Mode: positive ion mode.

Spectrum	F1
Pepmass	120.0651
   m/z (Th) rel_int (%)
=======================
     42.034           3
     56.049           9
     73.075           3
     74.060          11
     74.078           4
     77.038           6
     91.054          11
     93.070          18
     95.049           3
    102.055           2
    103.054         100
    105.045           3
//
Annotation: Composition C4H10NO3+; not identified further. The spectrum may be mixed. Elutes at 421 s. Collision energy 50.

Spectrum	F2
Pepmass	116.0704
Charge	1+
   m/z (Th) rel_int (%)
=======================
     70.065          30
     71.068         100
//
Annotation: Composition C5H10NO2+; not identified further. Much of the strong signal is not assigned to this ion. Elutes at 422 s. Collision energy 50.

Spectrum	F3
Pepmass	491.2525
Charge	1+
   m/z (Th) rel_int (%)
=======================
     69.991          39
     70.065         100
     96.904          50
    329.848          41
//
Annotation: Tentative composition C21H37N4O9+. The selected precursor is its M+2 isotope peak. Elutes at 422 s. Collision energy 50.

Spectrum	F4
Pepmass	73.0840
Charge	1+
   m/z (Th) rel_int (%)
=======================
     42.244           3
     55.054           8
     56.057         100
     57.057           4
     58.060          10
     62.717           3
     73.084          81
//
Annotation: Composition C4H10N+; not identified further. The selected precursor is its M+1 isotope peak. Elutes at 422 s. Collision energy 50.

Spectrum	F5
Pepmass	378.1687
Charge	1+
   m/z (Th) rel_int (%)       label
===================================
     55.054           8     C4H7+
     56.049          25    C3H6N+
     61.011           9    C2H5S+
     64.038           4
     72.081         100   C4H10N+
     80.940           4
     84.044          46   C4H6NO+
     84.080           6   C5H10N+
    102.055          31  C4H8NO2+
    104.053          24  C4H10NS+
    111.055           4
    133.032          18  C5H9O2S+
    138.092          14  C8H12NO+
    150.058          22 C5H12NO2S+
    155.117           5 C8H15N2O+
    156.102          12 C8H14NO2+
    157.062           8 C6H9N2O3+
    158.097          10  C11H12N+
    183.112          32 C9H15N2O2+
    201.123          38 C9H17N2O3+
//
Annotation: [M+H]+ of C15H27N3O6S; a weak lead is Glu-Val-Met, CSCCC(NC(=O)C(NC(=O)C(N)CCC(=O)O)C(C)C)C(=O)O or something close to it. Elutes at 423 s. Collision energy 50.
Chance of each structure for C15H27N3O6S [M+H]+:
  52% Glu-Val-Met, CSCCC(NC(=O)C(NC(=O)C(N)CCC(=O)O)C(C)C)C(=O)O
  48% not listed

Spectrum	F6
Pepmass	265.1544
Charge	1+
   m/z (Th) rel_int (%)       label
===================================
     55.054           4     C4H7+
     72.081          56   C4H10N+
     78.874           4
     91.055           5     C7H7+
    103.054          10     C8H7+
    120.081         100   C8H10N+
    136.076           8  C8H10NO+
//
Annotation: [M+H]+ of C14H20N2O3; probably Phenylalanylvaline, CC(C)C(NC(=O)C(N)Cc1ccccc1)C(=O)O or a near isomer. Elutes at 423 s. Collision energy 50.
Chance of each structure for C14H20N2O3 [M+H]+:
  78% Phenylalanylvaline, CC(C)C(NC(=O)C(N)Cc1ccccc1)C(=O)O
  22% not listed

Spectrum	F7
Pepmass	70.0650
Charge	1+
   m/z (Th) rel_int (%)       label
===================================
     41.038           1     C3H5+
     43.054           1     C3H7+
     68.049           1
     70.065         100 C4H8N+ precursor
//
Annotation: Composition C4H8N+; not identified further. Elutes at 424 s. Collision energy 50.

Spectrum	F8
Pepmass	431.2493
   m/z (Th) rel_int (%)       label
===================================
     56.049          18    C3H6N+
     70.065          92    C4H8N+
     72.081          17   C4H10N+
     84.044          15   C4H6NO+
     84.081         100   C5H10N+
     86.097          52   C5H12N+
    110.096          29   C7H12N+
    129.102          52 C6H13N2O+
    155.118          43 C8H15N2O+
//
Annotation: Tentative composition C19H35N4O7+. Elutes at 424 s. Collision energy 50.

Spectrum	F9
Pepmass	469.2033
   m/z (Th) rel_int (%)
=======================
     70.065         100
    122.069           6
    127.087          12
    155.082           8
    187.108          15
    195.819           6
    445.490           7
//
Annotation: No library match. No formula scored well. Low-mass fragments fit 127.087 C6H11N2O+, 70.065 C4H8N+. Possible markers: 70.065 (proline immonium). Elutes at 424 s. Collision energy 50.

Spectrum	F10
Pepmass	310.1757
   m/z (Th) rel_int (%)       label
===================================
     70.065         100    C4H8N+
     98.060          13   C5H8NO+
    116.071          11 C5H10NO2+
    126.055           6  C6H8NO2+
    160.137           6
    213.124          27 C10H17N2O3+
//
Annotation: [M+H]+ of C15H23N3O4; probably Pro-Pro-Pro, O=C(O)C1CCCN1C(=O)C1CCCN1C(=O)C1CCCN1 or a near isomer. Elutes at 424 s. Collision energy 50.
Chance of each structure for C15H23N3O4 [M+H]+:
  79% Pro-Pro-Pro, O=C(O)C1CCCN1C(=O)C1CCCN1C(=O)C1CCCN1
  21% not listed

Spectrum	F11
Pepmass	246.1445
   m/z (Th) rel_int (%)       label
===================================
     69.070          44     C5H9+
     70.029          23   C3H4NO+
     70.065          27    C4H8N+
     71.068          12
     84.081          24   C5H10N+
     85.039          19  C3H5N2O+
     86.096         100   C5H12N+
     87.055          29  C3H7N2O+
     87.100          36
     96.081          10   C6H10N+
     98.024          18  C4H4NO2+
    110.023          47  C5H4NO2+
    113.108          22  C6H13N2+
    141.102          54 C7H13N2O+
    166.087          45 C9H12NO2+
    187.107          13 C8H15N2O3+
    212.093          17
//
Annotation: [M+H]+ of C10H19N3O4; a weak lead is Asn-Leu, CC(C)CC(NC(=O)C(N)CC(N)=O)C(=O)O or something close to it. Elutes at 425 s. Collision energy 50.
Chance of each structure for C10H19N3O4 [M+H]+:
  58% Asn-Leu, CC(C)CC(NC(=O)C(N)CC(N)=O)C(=O)O
  4% Asparaginyl-Isoleucine, CCC(C)C(NC(=O)C(N)CC(N)=O)C(=O)O
  38% not listed

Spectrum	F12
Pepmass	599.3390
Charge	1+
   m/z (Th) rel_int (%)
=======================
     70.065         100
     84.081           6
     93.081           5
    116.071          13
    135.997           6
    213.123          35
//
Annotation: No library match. No formula scored well. Low-mass fragments fit 116.071 C5H10NO2+, 84.081 C5H10N+, 70.065 C4H8N+. Possible markers: 70.065 (proline immonium). Elutes at 426 s. Collision energy 50.

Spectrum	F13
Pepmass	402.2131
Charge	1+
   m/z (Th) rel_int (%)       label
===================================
     70.065           8    C4H8N+
     72.081           9   C4H10N+
     83.060           9   C4H7N2+
     86.097           4
     93.045           5   C5H5N2+
     95.060           7   C5H7N2+
    110.071         100   C5H8N3+
    126.881           2
    138.066           3
    158.092           2
    164.118          23  C9H14N3+
    192.113           3
    209.140          21 C10H17N4O+
    209.192           2
    237.135           6 C11H17N4O2+
//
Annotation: [M+H]+ of C20H27N5O4; probably CC(C)C(NC(=O)C(N)Cc1cnc[nH]1)C(=O)NC(Cc1ccccc1)C(=O)O or a near isomer. Class: Polypeptides. Elutes at 427 s. Collision energy 50.
Chance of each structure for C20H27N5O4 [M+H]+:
  76% CC(C)C(NC(=O)C(N)Cc1cnc[nH]1)C(=O)NC(Cc1ccccc1)C(=O)O
  24% not listed

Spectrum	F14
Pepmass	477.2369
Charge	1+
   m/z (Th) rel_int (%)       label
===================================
     56.049          15    C3H6N+
     69.033          35    C4H5O+
     70.065         100    C4H8N+
     74.060          25   C3H8NO+
    113.071           7  C5H9N2O+
    124.039           4  C6H6NO2+
    150.055          12  C8H8NO2+
    151.062          19
    157.097          13 C7H13N2O2+
    168.066           6 C8H10NO3+
    214.054          12 C9H12NO3S+
    229.154          35 C11H21N2O3+
//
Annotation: Composition C20H37N4O7S+; not identified further. This scan alone may not settle the call. Elutes at 427 s. Collision energy 50.

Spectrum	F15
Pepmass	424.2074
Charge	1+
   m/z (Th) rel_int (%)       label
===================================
     84.044           9   C4H6NO+
     86.096          29   C5H12N+
     91.054          16     C7H7+
    102.055           5  C4H8NO2+
    119.049          12    C8H7O+
    132.102           3
    136.076         100  C8H10NO+
    197.129           3
    202.086           2
    243.133           4
    249.160           5 C14H21N2O2+
    265.118           7 C13H17N2O4+
//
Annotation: [M+H]+ of C20H29N3O7; a weak lead is Tyr-Ile-Glu, CCC(C)C(NC(=O)C(N)Cc1ccc(O)cc1)C(=O)NC(CCC(=O)O)C(=O)O or something close to it. Elutes at 427 s. Collision energy 50.
Chance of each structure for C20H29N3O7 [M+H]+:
  30% Tyr-Leu-Glu, CC(C)CC(NC(=O)C(N)Cc1ccc(O)cc1)C(=O)NC(CCC(=O)O)C(=O)O
  5% Tyr-Ile-Glu, CCC(C)C(NC(=O)C(N)Cc1ccc(O)cc1)C(=O)NC(CCC(=O)O)C(=O)O
  3% Tyr-Glu-Leu, CC(C)CC(NC(=O)C(CCC(=O)O)NC(=O)C(N)Cc1ccc(O)cc1)C(=O)O
  62% not listed

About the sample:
Sample origin: Escherichia coli
Acquired on: Thermo Orbitrap Exploris 240
This injection: strain: clinical isolate; dose: 4x MIC; time: 0 h; material: culture supernatant
Data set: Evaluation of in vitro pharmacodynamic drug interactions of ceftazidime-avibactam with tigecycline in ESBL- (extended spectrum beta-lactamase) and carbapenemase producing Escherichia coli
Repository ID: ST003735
